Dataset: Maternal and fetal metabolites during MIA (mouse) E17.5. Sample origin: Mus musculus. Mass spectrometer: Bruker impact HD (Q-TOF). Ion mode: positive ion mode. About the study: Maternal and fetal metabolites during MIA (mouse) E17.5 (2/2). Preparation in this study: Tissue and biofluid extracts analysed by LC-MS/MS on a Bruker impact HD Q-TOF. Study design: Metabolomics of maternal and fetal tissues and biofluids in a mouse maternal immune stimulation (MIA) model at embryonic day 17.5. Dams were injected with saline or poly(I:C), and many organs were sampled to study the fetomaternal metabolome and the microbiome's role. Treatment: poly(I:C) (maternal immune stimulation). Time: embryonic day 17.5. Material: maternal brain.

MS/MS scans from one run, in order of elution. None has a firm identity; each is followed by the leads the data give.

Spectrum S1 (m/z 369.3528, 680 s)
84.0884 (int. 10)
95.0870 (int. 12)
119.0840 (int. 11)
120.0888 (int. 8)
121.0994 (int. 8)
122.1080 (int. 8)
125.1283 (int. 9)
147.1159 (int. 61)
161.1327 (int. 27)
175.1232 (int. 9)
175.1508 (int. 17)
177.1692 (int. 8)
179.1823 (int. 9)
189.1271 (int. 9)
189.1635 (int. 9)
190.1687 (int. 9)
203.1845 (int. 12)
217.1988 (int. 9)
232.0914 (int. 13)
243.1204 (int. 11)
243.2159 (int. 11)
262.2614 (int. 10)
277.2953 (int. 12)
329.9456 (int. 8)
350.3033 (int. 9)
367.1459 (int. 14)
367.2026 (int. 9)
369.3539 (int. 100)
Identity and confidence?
Best ion formula, uncertain: C27H45+.

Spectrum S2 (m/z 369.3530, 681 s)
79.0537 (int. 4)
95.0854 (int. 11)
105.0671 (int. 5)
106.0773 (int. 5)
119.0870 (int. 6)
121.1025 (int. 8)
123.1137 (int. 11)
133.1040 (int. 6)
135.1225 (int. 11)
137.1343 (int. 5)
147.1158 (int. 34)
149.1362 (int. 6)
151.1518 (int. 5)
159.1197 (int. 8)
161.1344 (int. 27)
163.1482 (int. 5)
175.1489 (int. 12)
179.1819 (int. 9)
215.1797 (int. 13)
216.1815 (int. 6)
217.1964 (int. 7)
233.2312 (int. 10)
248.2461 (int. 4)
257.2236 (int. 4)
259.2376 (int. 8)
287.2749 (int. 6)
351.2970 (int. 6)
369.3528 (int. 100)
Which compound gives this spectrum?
Tentatively Cholesterol, CC(C)CCCC(C)C1CCC2C3CC=C4CC(O)CCC4(C)C3CCC12C or a related isomer (C27H46O, [M+H-H2O]+).

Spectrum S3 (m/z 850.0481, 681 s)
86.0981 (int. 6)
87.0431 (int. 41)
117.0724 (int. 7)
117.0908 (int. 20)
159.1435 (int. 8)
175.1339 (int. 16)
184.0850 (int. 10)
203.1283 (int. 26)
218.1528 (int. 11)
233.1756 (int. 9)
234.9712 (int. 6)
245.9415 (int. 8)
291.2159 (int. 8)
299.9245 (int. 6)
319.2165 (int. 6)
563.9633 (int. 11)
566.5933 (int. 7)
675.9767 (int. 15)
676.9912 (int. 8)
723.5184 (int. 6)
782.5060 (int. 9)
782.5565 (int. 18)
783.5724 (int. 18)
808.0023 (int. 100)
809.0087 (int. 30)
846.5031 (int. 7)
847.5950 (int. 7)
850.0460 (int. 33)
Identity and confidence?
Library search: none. No formula scored well. Neutral losses: C3H6 to 808.0023. Fragments with one fitting formula: 87.0431 C4H7O2+.

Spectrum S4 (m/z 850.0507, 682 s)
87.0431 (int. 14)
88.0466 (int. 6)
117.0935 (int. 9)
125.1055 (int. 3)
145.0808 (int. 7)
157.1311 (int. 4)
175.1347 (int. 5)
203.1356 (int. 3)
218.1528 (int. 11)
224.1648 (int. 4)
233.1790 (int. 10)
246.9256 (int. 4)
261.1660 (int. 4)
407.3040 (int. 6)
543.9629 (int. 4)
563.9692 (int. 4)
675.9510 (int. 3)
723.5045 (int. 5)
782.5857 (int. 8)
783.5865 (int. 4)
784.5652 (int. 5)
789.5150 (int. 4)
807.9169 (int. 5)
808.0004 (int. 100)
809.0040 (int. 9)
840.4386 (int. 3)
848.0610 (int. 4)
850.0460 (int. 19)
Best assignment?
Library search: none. No formula scored well. Neutral losses: C3H6 to 808.0004. Fragments with one fitting formula: 87.0431 C4H7O2+.

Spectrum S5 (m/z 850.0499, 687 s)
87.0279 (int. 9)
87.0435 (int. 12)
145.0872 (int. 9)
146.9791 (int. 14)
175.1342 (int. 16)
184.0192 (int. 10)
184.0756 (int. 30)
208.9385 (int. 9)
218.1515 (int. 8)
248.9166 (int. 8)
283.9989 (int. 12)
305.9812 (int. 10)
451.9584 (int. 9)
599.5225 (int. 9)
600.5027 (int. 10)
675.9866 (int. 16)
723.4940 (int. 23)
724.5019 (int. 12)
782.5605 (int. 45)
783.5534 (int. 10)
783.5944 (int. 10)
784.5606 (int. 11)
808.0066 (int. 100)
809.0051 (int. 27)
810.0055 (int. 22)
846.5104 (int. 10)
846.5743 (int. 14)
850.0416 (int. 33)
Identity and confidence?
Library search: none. No formula scored well. Fragments with one fitting formula: 87.0435 C4H7O2+.

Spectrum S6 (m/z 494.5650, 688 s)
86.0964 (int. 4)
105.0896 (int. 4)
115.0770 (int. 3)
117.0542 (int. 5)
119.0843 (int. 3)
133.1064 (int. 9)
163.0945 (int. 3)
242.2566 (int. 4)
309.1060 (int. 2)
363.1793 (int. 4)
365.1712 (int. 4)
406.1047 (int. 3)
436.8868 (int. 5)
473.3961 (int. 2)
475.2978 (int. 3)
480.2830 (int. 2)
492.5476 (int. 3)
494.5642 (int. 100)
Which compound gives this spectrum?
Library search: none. No formula scored well. Fragments with one fitting formula: 117.0542 C5H9O3+, 86.0964 C5H12N+.

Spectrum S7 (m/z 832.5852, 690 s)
86.0958 (int. 7) C5H12N+
87.0455 (int. 4)
95.0861 (int. 2) C7H11+
124.9951 (int. 2)
146.9825 (int. 26) C2H5NaO4P+
164.9969 (int. 4)
184.0744 (int. 36)
185.0767 (int. 3)
266.2839 (int. 3) C18H36N+
268.0005 (int. 3)
284.2964 (int. 4) C18H38NO+
287.1783 (int. 3)
341.3106 (int. 6)
627.5441 (int. 6)
649.5167 (int. 34)
650.5300 (int. 12)
650.6481 (int. 11)
651.5317 (int. 26)
651.6515 (int. 4)
652.5377 (int. 10)
668.6540 (int. 9)
669.6530 (int. 7)
670.6617 (int. 3)
773.5085 (int. 27) C43H75NaO8P+ (C3H9N lost)
774.5233 (int. 6)
775.5276 (int. 2)
830.6795 (int. 3)
832.5850 (int. 100) C46H84NNaO8P+ precursor
Which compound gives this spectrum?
Best ion formula, uncertain: C46H84NNaO8P+. (p = 0.61)

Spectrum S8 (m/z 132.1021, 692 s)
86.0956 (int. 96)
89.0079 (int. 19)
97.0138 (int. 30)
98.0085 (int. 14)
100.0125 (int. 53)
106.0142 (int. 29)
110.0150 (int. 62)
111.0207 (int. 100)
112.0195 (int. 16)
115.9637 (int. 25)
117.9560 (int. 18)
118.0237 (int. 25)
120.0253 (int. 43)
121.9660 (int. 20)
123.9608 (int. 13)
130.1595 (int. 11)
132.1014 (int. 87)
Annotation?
Ion formula C6H14NO2+; adduct and structure open. This scan alone may not settle the call. Some main peaks are unassigned, so the spectrum may be mixed.

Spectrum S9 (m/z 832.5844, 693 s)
86.0950 (int. 5)
146.9822 (int. 23) C2H5NaO4P+
184.0312 (int. 3)
184.0746 (int. 56)
185.0700 (int. 4)
203.1269 (int. 4) C10H19O4+
261.1689 (int. 4) C13H25O5+
266.2882 (int. 5)
268.0067 (int. 3)
283.9988 (int. 2)
284.2981 (int. 7)
285.3029 (int. 2)
341.3057 (int. 4) C21H41O3+
384.3869 (int. 3)
627.5308 (int. 7)
649.5188 (int. 32)
650.5206 (int. 17) C37H74NNaO4P+ (C9H10O4 lost)
650.6437 (int. 16)
651.5338 (int. 22)
651.6518 (int. 5)
652.5342 (int. 6)
668.6578 (int. 21)
669.6617 (int. 9)
773.5082 (int. 37) C43H75NaO8P+ (C3H9N lost)
774.5175 (int. 9) C43H76NaO8P+•
775.5297 (int. 4) C43H77NaO8P+ (C3H7N lost)
830.7205 (int. 4)
832.5829 (int. 100) C46H84NNaO8P+ precursor
What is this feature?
Best ion formula, uncertain: C46H84NNaO8P+. Likely class: Glycerophospholipids. (p = 0.61)

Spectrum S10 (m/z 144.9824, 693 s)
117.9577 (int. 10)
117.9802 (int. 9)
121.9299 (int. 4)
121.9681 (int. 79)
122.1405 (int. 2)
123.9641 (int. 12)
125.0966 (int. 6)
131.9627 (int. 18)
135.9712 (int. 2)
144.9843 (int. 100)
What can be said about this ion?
Reads as inorganic or metal-containing ion. (p = 0.80)

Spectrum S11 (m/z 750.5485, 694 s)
85.0989 (int. 14)
91.0547 (int. 8) C7H7+
146.9805 (int. 33)
147.0815 (int. 7) C10H11O+
184.0408 (int. 7)
184.0758 (int. 100) C12H10NO+
185.0769 (int. 9)
281.2854 (int. 8) C19H37O+
363.2886 (int. 18) C23H39O3+
364.2590 (int. 16) C18H39NO4P+
385.2738 (int. 26)
508.2835 (int. 10) C27H43NO6P+
551.5098 (int. 19) C38H65NO+•
567.5625 (int. 10)
573.4843 (int. 16) C37H65O4+ (C6H12NO3P lost)
607.5149 (int. 15)
609.5236 (int. 77) C41H69O3+ (C2H8NO4P lost)
610.5281 (int. 25)
613.5674 (int. 8)
697.4805 (int. 9)
709.3848 (int. 19)
711.3922 (int. 10)
746.6119 (int. 9)
747.4833 (int. 15)
747.6060 (int. 52)
748.5228 (int. 32)
748.5857 (int. 23)
748.7573 (int. 7)
What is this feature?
Best ion formula, uncertain: C43H77NO7P+. This scan alone may not settle the call. (p = 0.69)

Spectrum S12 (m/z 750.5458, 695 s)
86.0956 (int. 6) C5H12N+
99.0815 (int. 6) C6H11O+
99.1167 (int. 6) C7H15+
117.0711 (int. 6)
146.9837 (int. 26) C4H4O4P+
184.0749 (int. 51) C12H10NO+
363.2827 (int. 6)
364.2572 (int. 7)
385.2809 (int. 17)
386.2778 (int. 6)
392.2947 (int. 6)
551.5008 (int. 7) C35H67O4+ (C8H10NO3P lost)
577.5303 (int. 8)
607.5062 (int. 7)
608.5054 (int. 7)
609.5230 (int. 93) C41H69O3+ (C2H8NO4P lost)
610.5251 (int. 32)
611.5372 (int. 7) C41H71O3+ (C2H6NO4P lost)
697.4841 (int. 14)
709.3835 (int. 27)
712.3831 (int. 6)
746.6104 (int. 15)
747.4921 (int. 21)
747.6154 (int. 27)
748.5247 (int. 16)
748.5940 (int. 14)
748.6437 (int. 7)
750.5466 (int. 100) C43H77NO7P+ precursor
Which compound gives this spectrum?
Best ion formula, uncertain: C43H77NO7P+. Likely class: Glycerophospholipids. (p = 0.74)

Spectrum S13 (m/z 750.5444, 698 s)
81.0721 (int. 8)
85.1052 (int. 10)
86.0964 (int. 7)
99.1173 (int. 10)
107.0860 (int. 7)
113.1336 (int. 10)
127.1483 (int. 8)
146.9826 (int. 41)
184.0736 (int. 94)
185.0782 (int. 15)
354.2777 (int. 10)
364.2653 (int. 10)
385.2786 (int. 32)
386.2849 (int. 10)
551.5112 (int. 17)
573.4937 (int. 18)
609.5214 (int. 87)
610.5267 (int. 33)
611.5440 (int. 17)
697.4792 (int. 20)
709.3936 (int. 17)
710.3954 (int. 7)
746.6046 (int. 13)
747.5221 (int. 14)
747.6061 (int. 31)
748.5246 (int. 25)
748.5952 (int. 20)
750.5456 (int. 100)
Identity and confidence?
Best ion formula, uncertain: C43H77NO7P+.

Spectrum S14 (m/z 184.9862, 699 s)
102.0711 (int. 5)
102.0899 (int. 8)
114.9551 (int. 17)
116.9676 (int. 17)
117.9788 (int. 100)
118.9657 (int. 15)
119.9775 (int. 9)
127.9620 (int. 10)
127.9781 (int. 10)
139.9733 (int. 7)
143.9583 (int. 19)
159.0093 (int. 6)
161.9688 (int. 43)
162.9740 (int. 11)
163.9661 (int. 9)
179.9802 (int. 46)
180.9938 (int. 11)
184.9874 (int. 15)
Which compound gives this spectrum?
Reads as inorganic or metal-containing ion. (p = 0.80)

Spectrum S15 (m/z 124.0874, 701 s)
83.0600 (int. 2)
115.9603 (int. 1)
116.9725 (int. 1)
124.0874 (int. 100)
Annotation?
Ion formula C6H10N3+; adduct and structure open. This scan alone may not settle the call.

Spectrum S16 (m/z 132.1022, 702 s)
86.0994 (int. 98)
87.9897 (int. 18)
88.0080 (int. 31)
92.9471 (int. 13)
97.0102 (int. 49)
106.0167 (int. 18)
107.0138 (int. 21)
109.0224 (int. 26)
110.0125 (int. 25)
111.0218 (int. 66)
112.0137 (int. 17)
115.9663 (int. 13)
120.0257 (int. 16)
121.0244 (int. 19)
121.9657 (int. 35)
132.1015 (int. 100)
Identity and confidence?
Ion formula C6H14NO2+; adduct and structure open. Some main peaks are unassigned, so the spectrum may be mixed.

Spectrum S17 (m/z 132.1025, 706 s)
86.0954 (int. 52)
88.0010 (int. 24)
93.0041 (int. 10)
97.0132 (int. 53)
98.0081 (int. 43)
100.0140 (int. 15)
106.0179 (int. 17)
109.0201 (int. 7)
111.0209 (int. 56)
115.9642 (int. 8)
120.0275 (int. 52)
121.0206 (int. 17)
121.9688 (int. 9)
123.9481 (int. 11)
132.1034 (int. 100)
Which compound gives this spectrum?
Ion formula C6H14NO2+; adduct and structure open. Some main peaks are unassigned, so the spectrum may be mixed.

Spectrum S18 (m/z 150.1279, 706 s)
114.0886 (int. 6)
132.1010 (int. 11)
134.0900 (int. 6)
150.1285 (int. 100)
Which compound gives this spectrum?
Best ion formula, uncertain: C10H16N+.

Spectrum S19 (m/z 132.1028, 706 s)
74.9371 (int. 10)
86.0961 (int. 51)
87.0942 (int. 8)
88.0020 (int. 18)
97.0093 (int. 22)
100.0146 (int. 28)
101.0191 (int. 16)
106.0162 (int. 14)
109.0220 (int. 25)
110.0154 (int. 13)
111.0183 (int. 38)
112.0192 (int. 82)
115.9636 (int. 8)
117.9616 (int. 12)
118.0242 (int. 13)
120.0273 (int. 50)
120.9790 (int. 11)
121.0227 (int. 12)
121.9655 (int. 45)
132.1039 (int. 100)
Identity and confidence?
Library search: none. No formula scored well. Neutral losses: CH2O2 to 86.0961. Fragments with one fitting formula: 86.0961 C5H12N+.
